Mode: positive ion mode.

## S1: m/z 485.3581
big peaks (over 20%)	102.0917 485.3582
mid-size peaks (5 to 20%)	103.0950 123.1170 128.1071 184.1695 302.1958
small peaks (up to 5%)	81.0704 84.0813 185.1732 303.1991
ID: [M+H]+ of C26H48N2O6, probably CC1(C)CC(OC(=O)CCC(=O)OC2CC(C)(C)N(CCO)C(C)(C)C2)CC(C)(C)N1CCO. Estimated probability 0.72. It comes off at 97 s.
Structure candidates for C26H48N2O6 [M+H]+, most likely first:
CC1(C)CC(OC(=O)CCC(=O)OC2CC(C)(C)N(CCO)C(C)(C)C2)CC(C)(C)N1CCO: 72%
CCON1C(C)(C)CC(OC(=O)CCC(=O)OC2CC(C)(C)N(OCC)C(C)(C)C2)CC1(C)C: 4%
not listed: 24%
Fragment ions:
84.0813 C5H10N+ tetrahydropyridinium (piperidine type)
102.0917 C5H12NO+
123.1170 C9H15+
128.1071 C7H14NO+
184.1695 C11H22NO+
485.3582 C26H49N2O6+ precursor

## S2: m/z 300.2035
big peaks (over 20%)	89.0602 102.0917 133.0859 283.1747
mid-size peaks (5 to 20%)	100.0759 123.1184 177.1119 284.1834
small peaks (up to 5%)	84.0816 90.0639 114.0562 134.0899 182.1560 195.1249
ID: By mass alone: 102.0917 C5H12NO+, 100.0759 C5H10NO+, 89.0602 C4H9O2+. Often a marker: 89.0602 (polyethylene glycol unit); isomers are possible. It comes off at 97 s.

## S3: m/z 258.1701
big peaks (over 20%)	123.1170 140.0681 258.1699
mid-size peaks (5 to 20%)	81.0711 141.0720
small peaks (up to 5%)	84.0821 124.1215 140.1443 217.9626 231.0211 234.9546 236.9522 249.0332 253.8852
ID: The ion is C13H24NO4+. A better scan would help confirm this. It comes off at 62 s.

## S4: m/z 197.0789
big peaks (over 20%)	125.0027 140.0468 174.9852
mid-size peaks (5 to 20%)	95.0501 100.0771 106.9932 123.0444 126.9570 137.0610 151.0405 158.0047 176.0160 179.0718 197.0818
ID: Best ion formula, uncertain: C8H14NaO4+. Some main peaks are unassigned, so the spectrum may be mixed. It comes off at 76 s.

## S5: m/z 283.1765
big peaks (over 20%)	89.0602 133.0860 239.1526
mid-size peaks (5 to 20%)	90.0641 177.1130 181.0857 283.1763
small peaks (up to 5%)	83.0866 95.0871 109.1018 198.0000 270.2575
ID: Best ion formula, uncertain: C13H23N4O3+. The call may need more than this one scan. Estimated probability 0.57. It comes off at 92 s.
Fragment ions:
181.0857 C10H13O3+ (loss of C3H10N4)
283.1763 C13H23N4O3+ precursor

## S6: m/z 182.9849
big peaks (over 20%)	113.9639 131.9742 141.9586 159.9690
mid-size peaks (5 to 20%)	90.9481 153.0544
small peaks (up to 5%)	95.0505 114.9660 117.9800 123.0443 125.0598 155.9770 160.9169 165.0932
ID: Likely inorganic or metal-containing ion. Estimated probability 0.80. It comes off at 98 s.

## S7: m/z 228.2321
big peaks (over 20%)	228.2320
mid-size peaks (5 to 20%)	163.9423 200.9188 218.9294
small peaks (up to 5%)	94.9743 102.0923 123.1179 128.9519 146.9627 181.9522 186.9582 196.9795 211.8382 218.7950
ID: Likely inorganic or metal-containing ion. Estimated probability 0.80. It comes off at 83 s.

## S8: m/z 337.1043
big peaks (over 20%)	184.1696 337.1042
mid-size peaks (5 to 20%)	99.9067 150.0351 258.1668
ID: The ion is C18H18NaO5+. This ion alone may not settle the call. It comes off at 69 s.

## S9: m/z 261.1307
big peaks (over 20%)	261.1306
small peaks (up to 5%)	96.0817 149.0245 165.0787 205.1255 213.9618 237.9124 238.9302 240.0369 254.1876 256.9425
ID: The ion is C10H22NaO6+. This ion alone may not settle the call. It comes off at 61 s.

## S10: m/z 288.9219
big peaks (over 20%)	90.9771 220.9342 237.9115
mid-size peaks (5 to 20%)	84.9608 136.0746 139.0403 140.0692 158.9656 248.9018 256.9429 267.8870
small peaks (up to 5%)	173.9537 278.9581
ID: Likely inorganic or metal-containing ion. Estimated probability 0.80. It comes off at 60 s.

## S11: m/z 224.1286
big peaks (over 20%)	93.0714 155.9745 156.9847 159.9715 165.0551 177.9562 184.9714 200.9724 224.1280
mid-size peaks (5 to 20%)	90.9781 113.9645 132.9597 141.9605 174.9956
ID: Best ion formula, uncertain: C12H18NO3+. A better scan would help confirm this. Some main peaks are unassigned, so the spectrum may be mixed. It comes off at 84 s.

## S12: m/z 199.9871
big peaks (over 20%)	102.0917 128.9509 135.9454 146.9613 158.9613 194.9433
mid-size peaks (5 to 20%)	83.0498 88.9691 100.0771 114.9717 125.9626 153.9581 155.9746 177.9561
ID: Likely inorganic or metal-containing ion. Estimated probability 0.80. It comes off at 84 s.

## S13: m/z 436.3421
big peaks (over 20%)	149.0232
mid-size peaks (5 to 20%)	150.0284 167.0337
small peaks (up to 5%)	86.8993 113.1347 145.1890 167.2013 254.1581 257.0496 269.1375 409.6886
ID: The ion is C26H46NO4+. A better scan would help confirm this. Estimated probability 0.90. It comes off at 78 s.
Structure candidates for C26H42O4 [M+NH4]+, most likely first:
Dinonyl phthalate, CCCCCCCCCOC(=O)c1ccccc1C(=O)OCCCCCCCCC: 13%
2-octadecoxycarbonylbenzoic acid, CCCCCCCCCCCCCCCCCCOC(=O)c1ccccc1C(=O)O: 6%
2-(16-methylheptadecan-7-yloxycarbonyl)benzoic acid, CCCCCCC(CCCCCCCCC(C)C)OC(=O)c1ccccc1C(=O)O: 5%
2-(2-methylheptadecan-4-yloxycarbonyl)benzoic acid, CCCCCCCCCCCCCC(CC(C)C)OC(=O)c1ccccc1C(=O)O: 4%
Octyl decyl phthalate, CCCCCCCCCCOC(=O)c1ccccc1C(=O)OCCCCCCCC: 3%
not listed: 69%
Fragment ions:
149.0232 C8H5O3+
167.0337 C8H7O4+

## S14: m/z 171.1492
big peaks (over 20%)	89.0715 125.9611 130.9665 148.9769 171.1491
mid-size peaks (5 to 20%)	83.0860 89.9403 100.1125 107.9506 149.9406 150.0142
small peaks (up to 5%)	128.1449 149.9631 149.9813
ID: Best ion formula, uncertain: C9H19N2O+. A better scan would help confirm this. Some main peaks are unassigned, so the spectrum may be mixed. It comes off at 63 s.

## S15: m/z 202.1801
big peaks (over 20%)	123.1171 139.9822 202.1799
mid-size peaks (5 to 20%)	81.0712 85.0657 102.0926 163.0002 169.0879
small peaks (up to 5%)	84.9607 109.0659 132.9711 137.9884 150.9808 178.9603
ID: The ion is C11H24NO2+. A better scan would help confirm this. It comes off at 91 s.

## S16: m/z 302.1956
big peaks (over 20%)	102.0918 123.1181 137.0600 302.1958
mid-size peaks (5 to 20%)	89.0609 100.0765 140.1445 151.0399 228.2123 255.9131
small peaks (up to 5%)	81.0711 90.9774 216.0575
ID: [M+H]+ of C15H27NO5; best candidate, uncertain: CC1(C)CC(OC(=O)CCC(=O)O)CC(C)(C)N1CCO. Estimated probability 0.57. It comes off at 95 s.
Structure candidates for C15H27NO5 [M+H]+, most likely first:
CC1(C)CC(OC(=O)CCC(=O)O)CC(C)(C)N1CCO: 57%
CC1(C)CC(O)CC(C)(C)N1CCOC(=O)CCC(=O)O: 5%
CCON1C(C)(C)CC(OC(=O)CCC(=O)O)CC1(C)C: 4%
CC(O)N1C(C)(C)CC(OC(=O)CCC(=O)O)CC1(C)C: 3%
not listed: 31%
Fragment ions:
81.0711 C6H9+
89.0609 C4H9O2+
100.0765 C5H10NO+
102.0918 C5H12NO+
123.1181 C9H15+ (loss of C6H13NO5)
137.0600 C8H9O2+ (loss of C7H19NO3)
140.1445 C9H18N+ (loss of C6H10O5)
151.0399 C8H7O3+ (loss of C7H21NO2)
302.1958 C15H28NO5+ precursor

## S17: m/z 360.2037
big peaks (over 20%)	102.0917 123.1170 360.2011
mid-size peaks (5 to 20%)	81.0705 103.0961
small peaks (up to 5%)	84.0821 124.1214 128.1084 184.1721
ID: By mass alone: 123.1170 C9H15+, 102.0917 C5H12NO+, 81.0705 C6H9+. It comes off at 82 s.

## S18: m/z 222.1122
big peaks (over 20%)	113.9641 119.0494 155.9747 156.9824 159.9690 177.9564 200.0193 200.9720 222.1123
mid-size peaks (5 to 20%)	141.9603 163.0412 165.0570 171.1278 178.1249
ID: The ion is C12H16NO3+. A better scan would help confirm this. Some main peaks are unassigned, so the spectrum may be mixed. It comes off at 78 s.

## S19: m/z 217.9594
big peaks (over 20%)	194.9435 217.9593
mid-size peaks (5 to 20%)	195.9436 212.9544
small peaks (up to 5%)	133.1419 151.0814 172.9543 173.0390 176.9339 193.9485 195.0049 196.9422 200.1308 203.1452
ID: Likely inorganic or metal-containing ion. Estimated probability 0.80. It comes off at 75 s.

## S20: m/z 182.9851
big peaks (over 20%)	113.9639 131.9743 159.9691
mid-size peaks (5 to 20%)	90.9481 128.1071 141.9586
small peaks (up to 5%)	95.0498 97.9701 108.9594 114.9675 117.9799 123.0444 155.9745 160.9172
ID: Likely inorganic or metal-containing ion. Estimated probability 0.80. It comes off at 71 s.

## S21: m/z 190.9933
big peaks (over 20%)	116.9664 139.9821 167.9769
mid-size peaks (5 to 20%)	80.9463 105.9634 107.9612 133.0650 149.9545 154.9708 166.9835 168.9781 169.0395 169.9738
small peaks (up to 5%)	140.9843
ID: Likely inorganic or metal-containing ion. Estimated probability 0.80. It comes off at 65 s.

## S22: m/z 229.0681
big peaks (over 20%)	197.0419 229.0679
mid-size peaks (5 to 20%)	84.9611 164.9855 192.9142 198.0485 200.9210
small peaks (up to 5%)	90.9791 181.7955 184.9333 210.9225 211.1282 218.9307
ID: Best ion formula, uncertain: C8H14NaO6+. A better scan would help confirm this. Estimated probability 0.72. It comes off at 92 s.
Fragment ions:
197.0419 C7H10NaO5+ (loss of CH4O)
229.0679 C8H14NaO6+ precursor

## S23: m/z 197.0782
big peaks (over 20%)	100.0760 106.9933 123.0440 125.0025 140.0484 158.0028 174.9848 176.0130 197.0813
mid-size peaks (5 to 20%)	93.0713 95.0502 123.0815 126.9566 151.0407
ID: Best ion formula, uncertain: C8H14NaO4+. Some main peaks are unassigned, so the spectrum may be mixed. It comes off at 98 s.

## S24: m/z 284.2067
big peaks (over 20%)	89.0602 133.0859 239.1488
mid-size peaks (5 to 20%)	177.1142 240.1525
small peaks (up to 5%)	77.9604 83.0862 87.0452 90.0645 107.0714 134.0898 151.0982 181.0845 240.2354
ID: [M+NH4]+ of C12H26O6; best candidate, uncertain: 3,6,9,12,15-Pentaoxaheptadecan-1-ol, CCOCCOCCOCCOCCOCCO. Estimated probability 0.55. It comes off at 63 s.
Structure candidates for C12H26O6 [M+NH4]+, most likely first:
3,6,9,12,15-Pentaoxaheptadecan-1-ol, CCOCCOCCOCCOCCOCCO: 55%
not listed: 45%
Fragment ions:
89.0602 C4H9O2+ (loss of C8H21NO4)
133.0859 C6H13O3+ (loss of C6H17NO3)
239.1488 C10H23O6+ (loss of C2H7N)

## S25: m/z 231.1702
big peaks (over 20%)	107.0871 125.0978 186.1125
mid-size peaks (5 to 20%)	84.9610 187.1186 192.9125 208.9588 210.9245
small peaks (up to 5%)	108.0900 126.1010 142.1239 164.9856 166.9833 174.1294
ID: The ion is C11H23N2O3+. A better scan would help confirm this. It comes off at 86 s.

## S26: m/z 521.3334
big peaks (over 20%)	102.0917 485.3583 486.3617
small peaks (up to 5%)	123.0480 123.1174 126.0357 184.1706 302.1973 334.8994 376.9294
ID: Neutral losses: HCl to 485.3583. By mass alone: 102.0917 C5H12NO+. It comes off at 94 s.

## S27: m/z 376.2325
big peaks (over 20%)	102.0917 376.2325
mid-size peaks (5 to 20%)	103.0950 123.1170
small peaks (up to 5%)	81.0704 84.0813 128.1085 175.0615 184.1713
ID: Ranked ion formulas (unconfirmed): C18H34NO7+ 0.75. Assuming C18H34NO7+: fragment formulas: 123.1170 C9H15+, 81.0704 C6H9+. It comes off at 99 s.

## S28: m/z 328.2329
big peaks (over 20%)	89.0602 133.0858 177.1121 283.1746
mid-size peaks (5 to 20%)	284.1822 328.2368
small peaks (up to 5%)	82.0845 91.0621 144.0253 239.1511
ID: Best ion formula, uncertain: C14H34NO7+. Likely class: Organooxygen compounds. Estimated probability 0.90. It comes off at 94 s.
Fragment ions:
89.0602 C4H9O2+
133.0858 C6H13O3+ (loss of C8H21NO4)
177.1121 C8H17O4+ (loss of C6H17NO3)
328.2368 C14H34NO7+ precursor

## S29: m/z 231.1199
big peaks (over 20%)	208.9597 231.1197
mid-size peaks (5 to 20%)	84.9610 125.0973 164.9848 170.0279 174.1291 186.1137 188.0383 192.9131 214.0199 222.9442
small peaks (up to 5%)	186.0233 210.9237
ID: The ion is C9H20NaO5+. This ion alone may not settle the call. It comes off at 67 s.

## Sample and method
Listed for the study as a whole: Homo sapiens, environmental samples
Instrument: Orbitrap (Q-Exactive)
Preparation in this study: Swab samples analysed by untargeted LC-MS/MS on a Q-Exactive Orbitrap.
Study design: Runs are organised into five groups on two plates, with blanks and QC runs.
Material: swab
